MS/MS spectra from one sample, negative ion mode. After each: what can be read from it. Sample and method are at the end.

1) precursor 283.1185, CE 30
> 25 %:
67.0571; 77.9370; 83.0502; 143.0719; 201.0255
Best ion formula, uncertain: C14H19O6-. A better scan would help confirm this. The spectrum may be mixed. RT = 1740 s

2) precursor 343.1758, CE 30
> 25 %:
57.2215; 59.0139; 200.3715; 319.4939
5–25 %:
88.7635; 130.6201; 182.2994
The ion is C17H27O7-. A better scan would help confirm this. Some main peaks are unassigned, so the spectrum may be mixed. The spectrum may be mixed. RT = 1739 s

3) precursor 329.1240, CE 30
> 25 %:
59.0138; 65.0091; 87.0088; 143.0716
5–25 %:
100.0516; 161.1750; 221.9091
Best ion formula, uncertain: C15H21O8-. A better scan would help confirm this. Confidence 0.90. The spectrum may be mixed. RT = 1740 s.
Assigned peaks: m/z 143.0716 C7H11O3-; m/z 87.0088 C3H3O3-; m/z 59.0138 C2H3O2-

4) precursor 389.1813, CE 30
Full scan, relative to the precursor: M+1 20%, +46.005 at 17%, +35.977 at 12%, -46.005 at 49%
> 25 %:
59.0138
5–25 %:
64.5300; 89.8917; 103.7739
The ion is C18H29O9-. A better scan would help confirm this. Confidence 0.97. RT = 1741 s.
Assigned peaks: m/z 59.0138 C2H3O2-

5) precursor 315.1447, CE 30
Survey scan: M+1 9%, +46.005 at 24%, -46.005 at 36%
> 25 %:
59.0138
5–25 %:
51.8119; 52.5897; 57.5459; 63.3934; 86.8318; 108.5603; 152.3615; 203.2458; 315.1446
The ion is C15H23O7-. A better scan would help confirm this. Some main peaks are unassigned, so the spectrum may be mixed. RT = 1742 s

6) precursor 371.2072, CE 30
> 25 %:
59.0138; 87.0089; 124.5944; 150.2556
The ion is C19H31O7-. Confidence 0.91. The spectrum may be mixed. RT = 1738 s.
Assigned peaks: m/z 87.0089 C3H3O3-; m/z 59.0138 C2H3O2-

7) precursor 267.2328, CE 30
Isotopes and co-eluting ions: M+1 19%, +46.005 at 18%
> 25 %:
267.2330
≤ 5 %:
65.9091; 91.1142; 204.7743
The ion is C17H31O2-. A better scan would help confirm this. RT = 1737 s

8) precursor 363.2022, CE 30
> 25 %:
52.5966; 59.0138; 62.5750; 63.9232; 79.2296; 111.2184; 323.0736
Best ion formula, uncertain: C17H31O8-. Some main peaks are unassigned, so the spectrum may be mixed. The spectrum may be mixed. RT = 1736 s

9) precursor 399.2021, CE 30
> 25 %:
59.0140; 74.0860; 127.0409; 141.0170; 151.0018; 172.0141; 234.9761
Best ion formula, uncertain: C20H31O8-. A better scan would help confirm this. Some main peaks are unassigned, so the spectrum may be mixed. The spectrum may be mixed. RT = 1736 s

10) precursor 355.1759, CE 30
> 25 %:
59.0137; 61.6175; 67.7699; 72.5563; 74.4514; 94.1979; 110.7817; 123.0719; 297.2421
Best ion formula, uncertain: C18H27O7-. Some main peaks are unassigned, so the spectrum may be mixed. The spectrum may be mixed. RT = 1741 s

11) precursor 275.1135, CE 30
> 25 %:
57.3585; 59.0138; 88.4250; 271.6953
The ion is C12H19O7-. A better scan would help confirm this. The spectrum may be mixed. RT = 1738 s

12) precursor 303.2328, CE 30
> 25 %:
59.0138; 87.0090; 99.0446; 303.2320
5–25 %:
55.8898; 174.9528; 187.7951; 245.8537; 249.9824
Best ion formula, uncertain: C20H31O2-. The spectrum may be mixed. RT = 1741 s

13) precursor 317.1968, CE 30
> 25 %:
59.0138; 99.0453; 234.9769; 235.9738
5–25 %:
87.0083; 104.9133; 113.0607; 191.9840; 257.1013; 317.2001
Best ion formula, uncertain: C16H29O6-. Confidence 0.61. The spectrum may be mixed. RT = 1738 s.
Assigned peaks: m/z 317.2001 precursor; m/z 113.0607 C6H9O2-; m/z 99.0453 C5H7O2-; m/z 87.0083 C3H3O3-; m/z 59.0138 C2H3O2-

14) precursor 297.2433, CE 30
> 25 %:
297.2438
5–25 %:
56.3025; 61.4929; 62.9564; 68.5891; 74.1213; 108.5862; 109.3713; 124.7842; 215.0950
The ion is C18H33O3-. A better scan would help confirm this. The spectrum may be mixed. RT = 1738 s

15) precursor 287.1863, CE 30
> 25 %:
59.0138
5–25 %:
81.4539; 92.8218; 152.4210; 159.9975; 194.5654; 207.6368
The ion is C15H27O5-. Confidence 0.96. The spectrum may be mixed. RT = 1740 s.
Assigned peaks: m/z 59.0138 C2H3O2-

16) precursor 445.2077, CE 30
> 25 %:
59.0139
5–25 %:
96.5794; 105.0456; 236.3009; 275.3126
Best ion formula, uncertain: C21H33O10-. A better scan would help confirm this. Confidence 0.90. The spectrum may be mixed. RT = 1740 s.
Assigned peaks: m/z 59.0139 C2H3O2-

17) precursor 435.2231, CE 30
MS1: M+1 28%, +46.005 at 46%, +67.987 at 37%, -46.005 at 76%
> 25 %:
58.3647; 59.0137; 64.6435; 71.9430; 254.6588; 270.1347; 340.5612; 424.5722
The ion is C20H35O10-. Another ion of the same compound would help confirm this. Some main peaks are unassigned, so the spectrum may be mixed. RT = 1740 s

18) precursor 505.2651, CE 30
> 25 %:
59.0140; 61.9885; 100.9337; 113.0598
Best ion formula, uncertain: C24H41O11-. Another ion of the same compound would help confirm this. Some main peaks are unassigned, so the spectrum may be mixed. The spectrum may be mixed. RT = 1740 s

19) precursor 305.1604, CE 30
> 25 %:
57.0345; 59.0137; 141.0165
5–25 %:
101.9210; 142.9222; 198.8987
Best ion formula, uncertain: C14H25O7-. Another ion of the same compound would help confirm this. The spectrum may be mixed. RT = 1737 s

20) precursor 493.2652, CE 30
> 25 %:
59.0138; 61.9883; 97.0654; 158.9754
Best ion formula, uncertain: C23H41O11-. Another ion of the same compound would help confirm this. Confidence 0.64. The spectrum may be mixed. RT = 1738 s.
Assigned peaks: m/z 97.0654 C6H9O-; m/z 59.0138 C2H3O2-

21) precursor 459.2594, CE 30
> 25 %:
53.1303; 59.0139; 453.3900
Best ion formula, uncertain: C23H39O9-. A better scan would help confirm this. Confidence 0.80. The spectrum may be mixed. RT = 1740 s.
Assigned peaks: m/z 59.0139 C2H3O2-

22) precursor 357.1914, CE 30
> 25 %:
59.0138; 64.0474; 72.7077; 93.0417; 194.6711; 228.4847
The ion is C18H29O7-. Some main peaks are unassigned, so the spectrum may be mixed. The spectrum may be mixed. RT = 1741 s

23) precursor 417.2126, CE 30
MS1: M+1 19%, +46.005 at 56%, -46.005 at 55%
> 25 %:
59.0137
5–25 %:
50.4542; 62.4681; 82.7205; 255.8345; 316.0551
Best ion formula, uncertain: C20H33O9-. Confidence 0.64. RT = 1741 s.
Assigned peaks: m/z 59.0137 C2H3O2-

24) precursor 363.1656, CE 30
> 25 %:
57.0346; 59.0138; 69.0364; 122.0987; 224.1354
Best ion formula, uncertain: C16H27O9-. Confidence 0.68. The spectrum may be mixed. RT = 1741 s.
Assigned peaks: m/z 59.0138 C2H3O2-; m/z 57.0346 C3H5O-

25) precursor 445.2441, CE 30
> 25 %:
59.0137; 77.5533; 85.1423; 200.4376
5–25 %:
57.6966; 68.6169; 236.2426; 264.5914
Best ion formula, uncertain: C22H37O9-. A better scan would help confirm this. Some main peaks are unassigned, so the spectrum may be mixed. The spectrum may be mixed. RT = 1739 s

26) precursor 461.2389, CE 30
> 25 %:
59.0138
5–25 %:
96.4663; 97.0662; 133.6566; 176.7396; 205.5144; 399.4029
Best ion formula, uncertain: C22H37O10-. Confidence 0.89. The spectrum may be mixed. RT = 1738 s.
Assigned peaks: m/z 97.0662 C6H9O-; m/z 59.0138 C2H3O2-

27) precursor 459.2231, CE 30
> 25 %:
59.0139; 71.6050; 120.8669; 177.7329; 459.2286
Best ion formula, uncertain: C22H35O10-. A better scan would help confirm this. Confidence 0.83. The spectrum may be mixed. RT = 1739 s.
Assigned peaks: m/z 459.2286 precursor; m/z 59.0139 C2H3O2-

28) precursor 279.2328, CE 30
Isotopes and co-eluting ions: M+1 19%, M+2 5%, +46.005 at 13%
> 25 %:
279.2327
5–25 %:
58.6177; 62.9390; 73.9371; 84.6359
The ion is C18H31O2-. A better scan would help confirm this. RT = 1739 s

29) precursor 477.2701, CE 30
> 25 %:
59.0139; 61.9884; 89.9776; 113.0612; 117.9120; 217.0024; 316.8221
Best ion formula, uncertain: C23H41O10-. Another ion of the same compound would help confirm this. Some main peaks are unassigned, so the spectrum may be mixed. The spectrum may be mixed. RT = 1738 s

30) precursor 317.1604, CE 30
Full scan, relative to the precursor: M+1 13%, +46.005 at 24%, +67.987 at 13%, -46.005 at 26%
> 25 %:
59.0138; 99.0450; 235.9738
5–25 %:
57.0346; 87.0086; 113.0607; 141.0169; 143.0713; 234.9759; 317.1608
Best ion formula, uncertain: C15H25O7-. Confidence 0.84. RT = 1738 s.
Assigned peaks: m/z 317.1608 precursor; m/z 143.0713 C7H11O3-; m/z 113.0607 C6H9O2-; m/z 99.0450 C5H7O2-; m/z 87.0086 C3H3O3-; m/z 59.0138 C2H3O2-; m/z 57.0346 C3H5O-

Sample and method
Organism: Caenorhabditis elegans
Acquired on: Thermo Orbitrap ID-X Tribrid
Time: day 1 adult
Genotype: wild type
Method: negative mode lipidomics, C18
Medium: NGM plates with OP50, 51 mM NaCl
Material: whole worms (day 1 adults)
Sample metadata: sample source: C.Elegans tissue
Study: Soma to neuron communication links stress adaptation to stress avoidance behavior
